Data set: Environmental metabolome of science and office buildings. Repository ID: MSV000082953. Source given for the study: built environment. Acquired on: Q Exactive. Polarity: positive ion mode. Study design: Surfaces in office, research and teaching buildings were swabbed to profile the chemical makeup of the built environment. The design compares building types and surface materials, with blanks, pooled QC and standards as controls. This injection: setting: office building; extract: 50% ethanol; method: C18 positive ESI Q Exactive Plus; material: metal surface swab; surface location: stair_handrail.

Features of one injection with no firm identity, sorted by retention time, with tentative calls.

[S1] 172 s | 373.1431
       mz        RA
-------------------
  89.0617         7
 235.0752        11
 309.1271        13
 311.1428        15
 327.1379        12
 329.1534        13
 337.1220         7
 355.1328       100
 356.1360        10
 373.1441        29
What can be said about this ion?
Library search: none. Ranked ion formulas (unconfirmed): C24H21O4+, score 0.95. Precursor loses H2O to 355.1328, CO2 to 329.1534, CH2O2 to 327.1379, CH2O2 + H2O to 309.1271.

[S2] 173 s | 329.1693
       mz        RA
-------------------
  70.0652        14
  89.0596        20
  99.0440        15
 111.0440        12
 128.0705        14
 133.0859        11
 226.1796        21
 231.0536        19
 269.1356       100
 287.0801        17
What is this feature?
Tentative composition C15H25N2O6+. This scan alone may not settle the call.

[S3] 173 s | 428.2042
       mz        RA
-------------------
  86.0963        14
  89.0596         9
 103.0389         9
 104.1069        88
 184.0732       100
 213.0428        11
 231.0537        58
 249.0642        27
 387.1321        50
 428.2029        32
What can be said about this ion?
Fragment formulas: 184.0732 C5H15NO4P+, 104.1069 C5H14NO+, 103.0389 C4H7O3+, 86.0963 C5H12N+. Probably LPC 9:1;O2, C17H34NO9P, as [M+H]+.

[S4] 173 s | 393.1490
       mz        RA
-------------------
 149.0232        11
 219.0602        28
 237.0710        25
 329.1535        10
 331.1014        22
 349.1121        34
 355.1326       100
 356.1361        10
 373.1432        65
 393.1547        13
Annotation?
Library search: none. No formula scored well. Precursor loses HF to 373.1432.

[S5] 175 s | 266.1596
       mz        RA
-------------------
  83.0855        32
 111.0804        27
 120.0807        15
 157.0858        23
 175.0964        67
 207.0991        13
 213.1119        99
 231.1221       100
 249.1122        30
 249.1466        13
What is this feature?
Assigned ions: 231.1221 C11H19O5+, 213.1119 C11H17O4+, 175.0964 C8H15O4+. A weak lead: MG 8:1;O2, C11H20O6, [M+NH4]+.

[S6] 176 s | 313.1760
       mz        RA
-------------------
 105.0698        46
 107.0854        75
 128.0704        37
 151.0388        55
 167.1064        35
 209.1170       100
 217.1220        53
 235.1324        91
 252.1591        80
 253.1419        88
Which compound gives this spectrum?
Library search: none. No formula scored well. Small ions: 128.0704 C6H10NO2+, 107.0854 C8H11+, 105.0698 C8H9+.

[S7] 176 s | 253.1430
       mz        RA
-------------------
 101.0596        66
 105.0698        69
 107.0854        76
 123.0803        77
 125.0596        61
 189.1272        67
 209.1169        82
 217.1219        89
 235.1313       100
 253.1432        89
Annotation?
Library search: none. No formula scored well. Precursor loses H2O to 235.1313, 2 H2O to 217.1219, CH2O2 + H2O to 189.1272, C6H10O4 to 107.0854. Small ions: 123.0803 C8H11O+, 107.0854 C8H11+, 105.0698 C8H9+.

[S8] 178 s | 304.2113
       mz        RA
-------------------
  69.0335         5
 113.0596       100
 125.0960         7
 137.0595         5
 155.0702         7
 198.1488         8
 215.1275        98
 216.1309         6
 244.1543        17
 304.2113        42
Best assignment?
Ion C15H30NO5+, likely [M+NH4]+ of C15H26O5; structure open. This scan alone may not settle the call.

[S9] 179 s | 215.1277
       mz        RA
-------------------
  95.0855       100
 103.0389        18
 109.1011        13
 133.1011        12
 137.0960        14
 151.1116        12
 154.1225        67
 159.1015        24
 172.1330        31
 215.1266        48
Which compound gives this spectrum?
Tentative composition C11H19O4+.

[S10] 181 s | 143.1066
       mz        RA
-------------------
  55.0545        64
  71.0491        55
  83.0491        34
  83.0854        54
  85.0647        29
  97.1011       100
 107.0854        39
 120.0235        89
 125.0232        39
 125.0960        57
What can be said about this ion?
Fragments: 125.0960 C8H13O+, 107.0854 C8H11+, 97.1011 C7H13+, 83.0854 C6H11+, 71.0491 C4H7O+, 55.0545 C4H7+. Ion C8H15O2+, likely [M+H]+ of C8H14O2; structure open.
Chance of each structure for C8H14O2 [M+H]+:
- CCCC1CCCC(=O)O1 0.06
- gamma-Octanolactone, CCCCC1CCC(=O)O1 0.04
- not listed 0.90

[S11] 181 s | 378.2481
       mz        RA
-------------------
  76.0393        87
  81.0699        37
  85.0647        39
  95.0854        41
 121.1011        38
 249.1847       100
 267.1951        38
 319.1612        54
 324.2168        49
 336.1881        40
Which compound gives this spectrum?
Ion C18H36NO7+, likely [M+H]+ of C18H35NO7; structure open. This scan alone may not settle the call.

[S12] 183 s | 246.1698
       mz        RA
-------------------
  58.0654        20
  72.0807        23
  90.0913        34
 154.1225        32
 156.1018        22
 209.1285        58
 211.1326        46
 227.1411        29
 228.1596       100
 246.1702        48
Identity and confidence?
Tentative composition C12H24NO4+.

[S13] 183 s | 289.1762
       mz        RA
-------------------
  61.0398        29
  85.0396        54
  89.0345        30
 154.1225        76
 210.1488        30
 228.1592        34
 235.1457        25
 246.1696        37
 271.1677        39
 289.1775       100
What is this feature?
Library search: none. No formula scored well. Precursor loses HNCO to 246.1696, 3 H2O to 235.1457. Small ions: 154.1225 C9H16NO+, 85.0396 C3H5N2O+.

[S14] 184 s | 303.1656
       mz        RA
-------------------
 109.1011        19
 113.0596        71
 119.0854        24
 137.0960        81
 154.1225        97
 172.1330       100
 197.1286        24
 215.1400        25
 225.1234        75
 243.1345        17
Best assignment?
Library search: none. Ranked ion formulas (unconfirmed): C12H23N4O5+, score 0.42. Small ions: 172.1330 C9H18NO2+.

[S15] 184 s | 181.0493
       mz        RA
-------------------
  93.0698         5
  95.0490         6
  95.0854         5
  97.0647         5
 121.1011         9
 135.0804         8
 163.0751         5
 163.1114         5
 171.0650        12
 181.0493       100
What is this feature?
Composition C9H9O4+; not identified further. This scan alone may not settle the call.

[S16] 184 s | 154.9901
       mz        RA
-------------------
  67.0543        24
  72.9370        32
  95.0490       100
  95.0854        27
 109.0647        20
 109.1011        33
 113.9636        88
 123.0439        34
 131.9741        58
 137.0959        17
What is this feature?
Likely iron adduct ion: FeC4H7N2O+. This scan alone may not settle the call.

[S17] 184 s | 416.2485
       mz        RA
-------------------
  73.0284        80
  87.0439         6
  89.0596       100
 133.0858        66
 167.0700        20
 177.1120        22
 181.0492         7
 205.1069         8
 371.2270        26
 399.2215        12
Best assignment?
Ion C17H38NO10+, likely [M+NH4]+ of C17H34O10; structure open. Likely class: Carboxylic acids and derivatives.
Chance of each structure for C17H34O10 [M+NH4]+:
- O=COCCOCCOCCOCCOCCOCCOCCOCCO (in silico) 0.21
- not listed 0.79

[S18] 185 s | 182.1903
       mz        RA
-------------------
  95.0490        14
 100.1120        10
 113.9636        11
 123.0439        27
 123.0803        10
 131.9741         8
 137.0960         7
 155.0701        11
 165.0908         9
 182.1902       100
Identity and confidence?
Tentative composition C12H24N+.

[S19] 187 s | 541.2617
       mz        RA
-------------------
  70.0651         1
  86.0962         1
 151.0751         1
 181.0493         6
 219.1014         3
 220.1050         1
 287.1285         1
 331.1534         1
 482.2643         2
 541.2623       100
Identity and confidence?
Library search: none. No formula scored well. Small ions: 86.0962 C5H12N+, 70.0651 C4H8N+.

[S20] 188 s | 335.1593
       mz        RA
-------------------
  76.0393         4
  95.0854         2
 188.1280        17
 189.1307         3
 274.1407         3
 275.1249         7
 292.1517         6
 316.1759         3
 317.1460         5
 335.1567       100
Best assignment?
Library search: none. No formula scored well. Small ions: 95.0854 C7H11+, 76.0393 C2H6NO2+.

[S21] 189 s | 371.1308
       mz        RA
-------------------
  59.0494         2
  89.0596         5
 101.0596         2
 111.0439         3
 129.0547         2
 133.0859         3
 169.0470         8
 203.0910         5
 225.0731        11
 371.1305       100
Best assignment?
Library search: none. No formula scored well. Precursor loses C6H10O4 to 225.0731. Small ions: 133.0859 C6H13O3+, 111.0439 C6H7O2+, 89.0596 C4H9O2+.

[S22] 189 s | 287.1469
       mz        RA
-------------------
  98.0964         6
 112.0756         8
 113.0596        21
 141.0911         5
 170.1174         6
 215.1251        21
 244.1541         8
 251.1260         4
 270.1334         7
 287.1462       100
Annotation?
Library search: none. No formula scored well. Precursor loses 2 H2O to 251.1260. Small ions: 170.1174 C9H16NO2+, 113.0596 C6H9O2+, 112.0756 C6H10NO+.

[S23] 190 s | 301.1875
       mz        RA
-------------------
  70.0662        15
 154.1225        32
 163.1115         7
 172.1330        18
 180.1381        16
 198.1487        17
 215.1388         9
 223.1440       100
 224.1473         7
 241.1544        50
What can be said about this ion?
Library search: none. No formula scored well. Small ions: 172.1330 C9H18NO2+, 163.1115 C11H15O+, 154.1225 C9H16NO+.

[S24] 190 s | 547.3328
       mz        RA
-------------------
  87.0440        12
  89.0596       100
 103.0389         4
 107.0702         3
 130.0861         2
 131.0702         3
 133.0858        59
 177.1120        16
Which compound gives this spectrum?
[M+H]+ of C24H50O13, probably dodecaethylene glycol, OCCOCCOCCOCCOCCOCCOCCOCCOCCOCCOCCOCCO. Likely class: Organooxygen compounds.
Chance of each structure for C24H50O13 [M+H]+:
- dodecaethylene glycol, OCCOCCOCCOCCOCCOCCOCCOCCOCCOCCOCCOCCO 0.84
- not listed 0.16

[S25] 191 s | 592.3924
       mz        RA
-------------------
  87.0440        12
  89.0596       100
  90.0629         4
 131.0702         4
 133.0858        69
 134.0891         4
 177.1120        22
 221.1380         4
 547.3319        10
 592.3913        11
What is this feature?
Ion C26H58NO13+, likely [M+NH4]+ of C26H54O13; structure open. Likely class: Organooxygen compounds.
Chance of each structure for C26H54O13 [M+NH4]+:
- CCOCCOCCOCCOCCOCCOCCOCCOCCOCCOCCOCCOCCO 0.43
- OCCOCCOCCOCCOCCOCCCCOCCOCCOCCOCCOCCOCCO 0.05
- not listed 0.52

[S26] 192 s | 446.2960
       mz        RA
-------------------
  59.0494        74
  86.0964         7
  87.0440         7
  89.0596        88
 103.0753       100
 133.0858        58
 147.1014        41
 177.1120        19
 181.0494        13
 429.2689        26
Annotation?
[M+NH4]+ of C19H40O10, probably nonaethylene glycol monomethyl ether, COCCOCCOCCOCCOCCOCCOCCOCCOCCO. Likely class: Organooxygen compounds.
Chance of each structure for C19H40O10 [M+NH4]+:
- nonaethylene glycol monomethyl ether, COCCOCCOCCOCCOCCOCCOCCOCCOCCO 0.74
- not listed 0.26

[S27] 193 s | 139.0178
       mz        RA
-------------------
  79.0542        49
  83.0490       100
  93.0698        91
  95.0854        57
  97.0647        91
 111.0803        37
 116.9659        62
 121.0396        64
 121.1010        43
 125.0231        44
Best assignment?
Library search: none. No formula scored well.

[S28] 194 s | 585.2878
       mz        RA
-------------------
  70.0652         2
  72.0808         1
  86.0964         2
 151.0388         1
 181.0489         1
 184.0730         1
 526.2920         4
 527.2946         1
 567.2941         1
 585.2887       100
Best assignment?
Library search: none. No formula scored well. Small ions: 86.0964 C5H12N+, 72.0808 C4H10N+, 70.0652 C4H8N+.

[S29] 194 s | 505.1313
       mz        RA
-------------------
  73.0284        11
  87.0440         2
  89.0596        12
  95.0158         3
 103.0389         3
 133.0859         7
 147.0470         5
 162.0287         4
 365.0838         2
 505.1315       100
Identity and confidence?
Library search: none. No formula scored well. Small ions: 133.0859 C6H13O3+, 89.0596 C4H9O2+, 73.0284 C3H5O2+.

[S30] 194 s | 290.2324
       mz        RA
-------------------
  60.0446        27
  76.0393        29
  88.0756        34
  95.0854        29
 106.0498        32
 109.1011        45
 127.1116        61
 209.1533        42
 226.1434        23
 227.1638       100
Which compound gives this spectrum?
Tentative composition C15H32NO4+.

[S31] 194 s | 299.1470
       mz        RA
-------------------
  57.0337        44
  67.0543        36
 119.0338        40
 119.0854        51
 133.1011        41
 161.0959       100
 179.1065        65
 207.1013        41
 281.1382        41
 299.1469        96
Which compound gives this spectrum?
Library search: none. No formula scored well. Small ions: 133.1011 C10H13+, 119.0854 C9H11+, 57.0337 C3H5O+.

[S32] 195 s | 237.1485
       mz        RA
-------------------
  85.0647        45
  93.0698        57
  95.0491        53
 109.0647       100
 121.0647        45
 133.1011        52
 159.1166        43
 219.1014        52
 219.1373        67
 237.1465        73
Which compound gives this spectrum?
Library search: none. No formula scored well. Precursor loses H2O to 219.1373. Small ions: 109.0647 C7H9O+, 95.0491 C6H7O+, 93.0698 C7H9+.

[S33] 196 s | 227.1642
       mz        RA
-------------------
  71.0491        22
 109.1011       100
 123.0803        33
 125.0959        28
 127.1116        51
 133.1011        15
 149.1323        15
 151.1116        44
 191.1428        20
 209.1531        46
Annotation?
Assigned ions: 209.1531 C13H21O2+, 127.1116 C8H15O+, 109.1011 C8H13+. Ion C13H23O3+, likely [M+H]+ of C13H22O3; structure open.
Chance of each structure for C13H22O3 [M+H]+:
- 6,6-dimethyl-2,5,10-undecanetrione, CC(=O)CCCC(C)(C)C(=O)CCC(C)=O 0.17
- not listed 0.83

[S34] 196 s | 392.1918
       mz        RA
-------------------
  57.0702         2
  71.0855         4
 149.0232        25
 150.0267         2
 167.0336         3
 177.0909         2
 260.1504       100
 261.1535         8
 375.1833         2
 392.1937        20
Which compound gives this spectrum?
Likely magnesium adduct ion: MgC16H33N2O5Cl+.
